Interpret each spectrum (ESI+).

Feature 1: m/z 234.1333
234.1332 (18, C10H20NO5+ precursor), 232.2559 (6), 216.1224 (12, C10H18NO4+), 213.1501 (5), 197.1722 (7), 186.9664 (8), 179.1071 (6), 139.9734 (6), 130.0498 (7, C5H8NO3+), 113.9639 (21), 104.0708 (100, C4H10NO2+), 102.1029 (7), 88.0398 (8, C3H6NO2+), 72.0776 (6), 72.0451 (7, C3H6NO+), 57.0706 (7, C4H9+)
Result: [M+H]+ of C10H19NO5; a weak lead is Methyl pantothenate, COC(=O)CCNC(=O)C(O)C(C)(C)CO or something close to it. Likely class: Carboxylic acids and derivatives. Observed at 1.7 min.
Structure candidates for C10H19NO5 [M+H]+, most likely first: Methyl pantothenate, COC(=O)CCNC(=O)C(O)C(C)(C)CO: 44%; not listed: 56%

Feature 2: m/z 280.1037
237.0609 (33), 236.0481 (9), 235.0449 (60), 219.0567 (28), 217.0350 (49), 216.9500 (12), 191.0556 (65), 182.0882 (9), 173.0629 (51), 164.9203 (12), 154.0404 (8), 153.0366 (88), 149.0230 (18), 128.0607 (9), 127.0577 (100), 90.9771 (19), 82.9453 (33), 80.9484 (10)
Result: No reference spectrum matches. Formula candidates: C11H22NO3S2+ (score 0.29, explains 50%). Observed at 2.1 min.

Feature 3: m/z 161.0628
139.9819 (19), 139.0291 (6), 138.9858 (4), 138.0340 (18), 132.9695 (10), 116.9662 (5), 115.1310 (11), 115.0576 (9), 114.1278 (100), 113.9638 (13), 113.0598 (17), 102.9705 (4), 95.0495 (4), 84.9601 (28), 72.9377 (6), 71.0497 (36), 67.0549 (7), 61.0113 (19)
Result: Tentative composition C7H13O2S+. Possibly formed in the source. Some main peaks are unassigned, so the spectrum may be mixed. Observed at 2.1 min.

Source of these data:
Organism or sample type: Homo sapiens
Acquired on: Q Exactive
This injection: material: blood plasma
Dataset: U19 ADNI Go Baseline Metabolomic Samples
